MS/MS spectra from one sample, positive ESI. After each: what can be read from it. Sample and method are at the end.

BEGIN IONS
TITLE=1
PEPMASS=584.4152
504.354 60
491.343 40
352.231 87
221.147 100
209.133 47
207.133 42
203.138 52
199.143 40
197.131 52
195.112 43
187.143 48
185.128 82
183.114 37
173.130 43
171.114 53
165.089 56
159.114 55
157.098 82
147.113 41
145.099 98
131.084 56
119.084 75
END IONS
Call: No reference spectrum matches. Formula: undetermined. Elutes at 9.2 min.

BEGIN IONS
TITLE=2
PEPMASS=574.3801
574.375 13
517.314 9
516.313 25
515.307 100 C25H49NaO7P+ (loss of C3H9N)
515.206 8
473.272 4
370.332 13 C22H44NO3+
369.330 18
300.060 5
295.300 4 C20H39O+
268.179 4
229.120 5
184.070 7
177.117 6
162.078 4
146.979 26
105.111 6
104.105 45
86.098 5
END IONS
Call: Ion C28H58NNaO7P+, likely [M+Na]+ of C28H58NO7P; structure open. Likely class: Glycerophospholipids. Confidence 0.95. Elutes at 8.2 min.

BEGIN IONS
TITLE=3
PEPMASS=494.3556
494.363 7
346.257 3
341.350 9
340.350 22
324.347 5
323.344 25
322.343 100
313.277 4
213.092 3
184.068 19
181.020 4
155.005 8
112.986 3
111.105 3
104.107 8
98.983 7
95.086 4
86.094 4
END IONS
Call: Ion formula probably C25H53NO6P+. This scan alone may not settle the call. Elutes at 8.2 min.

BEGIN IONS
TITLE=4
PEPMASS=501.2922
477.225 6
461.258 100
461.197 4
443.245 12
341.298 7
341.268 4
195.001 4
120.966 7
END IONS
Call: Ion formula probably C24H47NaO7P+. This ion alone may not settle the call. Some main peaks are unassigned, so the spectrum may be mixed. Elutes at 7.2 min.

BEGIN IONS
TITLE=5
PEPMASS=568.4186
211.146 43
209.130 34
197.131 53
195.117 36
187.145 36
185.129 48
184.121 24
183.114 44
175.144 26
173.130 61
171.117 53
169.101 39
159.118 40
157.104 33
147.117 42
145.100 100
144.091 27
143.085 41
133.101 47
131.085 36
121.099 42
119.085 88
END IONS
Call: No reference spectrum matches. Tentative formulas, best first: C30H59NNaO7+ (91% of fragment height). By mass alone: 171.117 C13H15+, 169.101 C13H13+, 147.117 C11H15+, 145.100 C11H13+, 143.085 C11H11+, 133.101 C10H13+, 119.085 C9H11+. Elutes at 9.5 min.

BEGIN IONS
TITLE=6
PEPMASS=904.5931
546.339 9 C24H53NO10P+
468.324 9
467.328 39
466.324 100
466.265 9
466.195 5
448.322 14 C30H42NO2+
423.269 7 C31H35O+
416.350 5 C27H46NO2+
387.222 6
341.298 5
295.222 5
294.312 8
294.167 5
215.133 7
183.044 8 C12H7O2+
155.177 5
155.013 9
104.103 8
101.065 6
END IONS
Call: Ion formula probably C47H87NO13P+. This ion alone may not settle the call. Confidence 0.65. Elutes at 7.5 min.

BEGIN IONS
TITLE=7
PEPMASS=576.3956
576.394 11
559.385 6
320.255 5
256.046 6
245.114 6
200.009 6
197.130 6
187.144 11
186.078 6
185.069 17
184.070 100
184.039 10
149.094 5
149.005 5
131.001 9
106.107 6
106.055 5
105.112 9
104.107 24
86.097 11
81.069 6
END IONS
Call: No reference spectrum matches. Formula: undetermined. By mass alone: 104.107 C5H14NO+, 86.097 C5H12N+. Elutes at 7.7 min.

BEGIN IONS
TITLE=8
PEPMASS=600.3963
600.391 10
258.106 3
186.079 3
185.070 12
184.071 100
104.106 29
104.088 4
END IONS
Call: Ion formula probably C32H59NO7P+. This scan alone may not settle the call. Elutes at 7.5 min.

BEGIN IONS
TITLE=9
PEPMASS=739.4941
624.420 8 C38H58NO6+
480.254 4
477.358 7
460.352 23
459.351 67 C23H47N4O5+
431.326 4 C26H43N2O3+
376.172 5 C20H26NO6+
364.283 15
352.318 4 C22H42NO2+
346.266 20 C26H34+•
336.286 6 C16H38N3O4+
336.248 5 C15H34N3O5+
306.273 6 C15H36N3O3+
264.139 14
263.136 100 C9H19N4O5+
261.156 27 C10H21N4O4+
234.166 13
233.161 27 C9H21N4O3+
184.068 10
120.079 45
116.070 63 C5H10NO2+
86.096 44 C5H12N+
END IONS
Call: Ion formula probably C42H67N4O7+. This scan alone may not settle the call. Confidence 0.72. Elutes at 8.0 min.

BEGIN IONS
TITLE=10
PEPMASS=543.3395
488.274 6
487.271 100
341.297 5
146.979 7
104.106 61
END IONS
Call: Ion formula probably C24H52N2O9P+. This ion alone may not settle the call. Some main peaks are unassigned, so the spectrum may be mixed. Elutes at 7.4 min.

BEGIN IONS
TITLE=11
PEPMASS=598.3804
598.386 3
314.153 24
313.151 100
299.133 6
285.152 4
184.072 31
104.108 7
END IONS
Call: Ion formula probably C32H57NO7P+. This scan alone may not settle the call. Elutes at 7.2 min.

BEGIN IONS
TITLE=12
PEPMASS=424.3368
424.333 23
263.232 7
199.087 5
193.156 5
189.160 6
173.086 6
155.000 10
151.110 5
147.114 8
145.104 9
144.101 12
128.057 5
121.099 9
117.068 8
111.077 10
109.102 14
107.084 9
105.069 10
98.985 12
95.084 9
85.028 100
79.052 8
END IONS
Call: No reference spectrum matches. Formula: undetermined. By mass alone: 109.102 C8H13+, 85.028 C4H5O2+. Elutes at 8.1 min.

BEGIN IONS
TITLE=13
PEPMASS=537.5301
426.796 3
336.799 4
299.303 11 C18H39N2O+
283.277 29
282.277 100 C18H36NO+
281.294 9 C18H37N2+
264.273 5
204.105 3
172.121 5
END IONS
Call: Tentatively N-[2-(hexadecanoylamino)ethyl]hexadecanamide, CCCCCCCCCCCCCCCC(=O)NCCNC(=O)CCCCCCCCCCCCCCC or a related isomer (C34H68N2O2, [M+H]+). Likely class: Fatty Acyls. Confidence 0.66. Elutes at 10.2 min.
Ranked candidates for C34H68N2O2 [M+H]+: N-[2-(hexadecanoylamino)ethyl]hexadecanamide, CCCCCCCCCCCCCCCC(=O)NCCNC(=O)CCCCCCCCCCCCCCC (0.66); not listed (0.34)

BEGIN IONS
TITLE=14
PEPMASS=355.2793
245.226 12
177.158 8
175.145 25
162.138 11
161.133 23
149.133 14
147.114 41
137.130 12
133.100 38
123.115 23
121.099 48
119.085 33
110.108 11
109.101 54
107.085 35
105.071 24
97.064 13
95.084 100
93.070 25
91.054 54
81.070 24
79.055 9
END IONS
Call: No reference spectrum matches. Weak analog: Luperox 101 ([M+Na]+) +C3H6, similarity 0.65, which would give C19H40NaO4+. Formula: undetermined. By mass alone: 149.133 C11H17+, 119.085 C9H11+, 109.101 C8H13+, 105.071 C8H9+, 93.070 C7H9+, 81.070 C6H9+, 79.055 C6H7+. Elutes at 7.8 min.

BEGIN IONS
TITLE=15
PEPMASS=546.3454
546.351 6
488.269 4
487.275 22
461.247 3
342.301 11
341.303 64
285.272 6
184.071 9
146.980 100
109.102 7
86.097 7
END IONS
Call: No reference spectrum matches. Formula: undetermined. By mass alone: 109.102 C8H13+, 86.097 C5H12N+. Elutes at 7.3 min.

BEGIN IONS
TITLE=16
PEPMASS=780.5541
780.555 5 C42H80NNaO8P+ (precursor)
721.471 5 C39H71NaO8P+ (loss of C3H9N)
185.088 3
184.072 100
184.046 22
146.982 11 C2H5NaO4P+
86.096 5 C5H12N+
END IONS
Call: Ion formula probably C42H80NNaO8P+. Likely class: Glycerophospholipids. Confidence 0.62. Elutes at 9.7 min.

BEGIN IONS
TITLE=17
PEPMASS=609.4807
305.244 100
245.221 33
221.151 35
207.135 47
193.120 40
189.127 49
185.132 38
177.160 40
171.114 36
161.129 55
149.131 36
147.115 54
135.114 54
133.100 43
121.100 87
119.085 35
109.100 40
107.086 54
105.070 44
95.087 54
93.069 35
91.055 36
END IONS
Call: Possibly a dimer of the ion at 305.244. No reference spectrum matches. Formula: undetermined. By mass alone: 107.086 C8H11+, 105.070 C8H9+, 95.087 C7H11+, 91.055 C7H7+. Elutes at 8.2 min.

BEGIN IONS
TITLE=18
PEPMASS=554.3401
469.244 6
449.852 6
449.307 7
382.327 11
370.330 18 C22H44NO3+
370.295 7 C21H40NO4+
369.333 100 C23H45O3+
343.180 10
322.320 6
298.130 6 C14H20NO6+
295.290 13
243.129 7
184.068 6
173.020 30 C3H10O6P+
155.009 16 C3H8O5P+
149.132 10 C11H17+
129.057 6
123.116 6 C9H15+
113.129 6
109.096 8
98.982 12
94.932 7
END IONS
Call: Tentatively the lipid LPS 20:0 (C26H52NO9P, [M+H]+). This scan alone may not settle the call. Confidence 0.68. Elutes at 7.8 min.

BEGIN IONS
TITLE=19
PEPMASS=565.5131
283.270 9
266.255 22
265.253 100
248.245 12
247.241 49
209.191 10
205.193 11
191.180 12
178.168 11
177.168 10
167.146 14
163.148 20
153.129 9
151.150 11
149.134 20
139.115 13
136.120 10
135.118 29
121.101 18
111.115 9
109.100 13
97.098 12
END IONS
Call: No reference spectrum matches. Formula: undetermined. By mass alone: 163.148 C12H19+, 121.101 C9H13+. Elutes at 8.8 min.

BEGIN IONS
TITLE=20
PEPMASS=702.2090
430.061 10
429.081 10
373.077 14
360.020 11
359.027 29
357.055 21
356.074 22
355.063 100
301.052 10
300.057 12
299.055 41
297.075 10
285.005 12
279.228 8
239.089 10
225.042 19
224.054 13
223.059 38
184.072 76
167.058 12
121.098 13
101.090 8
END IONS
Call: Likely siloxane background ion. This scan alone may not settle the call. Confidence 0.93. Elutes at 9.7 min.

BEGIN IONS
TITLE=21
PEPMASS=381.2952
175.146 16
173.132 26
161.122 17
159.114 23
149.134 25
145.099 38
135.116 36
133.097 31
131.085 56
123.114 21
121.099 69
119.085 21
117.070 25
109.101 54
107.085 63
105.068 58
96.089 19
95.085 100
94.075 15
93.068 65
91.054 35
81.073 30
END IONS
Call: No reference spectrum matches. Formula: undetermined. By mass alone: 173.132 C13H17+, 135.116 C10H15+, 131.085 C10H11+, 119.085 C9H11+, 117.070 C9H9+, 109.101 C8H13+, 107.085 C8H11+, 95.085 C7H11+, 91.054 C7H7+. Elutes at 8.1 min.

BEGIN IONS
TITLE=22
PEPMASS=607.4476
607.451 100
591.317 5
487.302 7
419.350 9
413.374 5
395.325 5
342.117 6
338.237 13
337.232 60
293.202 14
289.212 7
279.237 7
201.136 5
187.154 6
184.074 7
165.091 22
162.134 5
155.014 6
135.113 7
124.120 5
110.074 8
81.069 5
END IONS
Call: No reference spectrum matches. Formula: undetermined. By mass alone: 81.069 C6H9+. Elutes at 7.6 min.

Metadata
Organism: Mus musculus
Mass spectrometer: maXis
Preparation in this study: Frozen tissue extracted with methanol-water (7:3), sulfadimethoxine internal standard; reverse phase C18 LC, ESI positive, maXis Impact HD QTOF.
Material: caecum
Method: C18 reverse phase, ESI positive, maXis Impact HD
Extract: methanol-water (7:3)
Health: healthy
Treatment: gavage of Taurocholic acid
Background: antibiotic treated (ampicillin, vancomycin, neomycin, metronidazole)
Title: Antibiotic Mice All Tissue
Keywords: Antibiotics, Bile Acids, Mice tissue
